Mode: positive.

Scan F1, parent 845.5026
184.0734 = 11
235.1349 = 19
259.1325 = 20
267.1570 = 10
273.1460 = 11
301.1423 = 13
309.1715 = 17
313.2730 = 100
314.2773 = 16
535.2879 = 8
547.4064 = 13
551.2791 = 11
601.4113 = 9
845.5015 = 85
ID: Not annotated. tR 392 s.

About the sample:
Species: Acer (maple)
Instrument: maXis
Study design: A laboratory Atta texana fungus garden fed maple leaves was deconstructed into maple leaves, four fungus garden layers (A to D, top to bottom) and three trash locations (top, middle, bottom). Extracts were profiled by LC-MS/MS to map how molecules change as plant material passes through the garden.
Extract: dichloromethane-methanol (2:1)
Material: maple leaves
Method: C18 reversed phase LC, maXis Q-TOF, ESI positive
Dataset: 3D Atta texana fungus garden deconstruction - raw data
Keywords: Atta texana, Fungus-growing Atta texana
MassIVE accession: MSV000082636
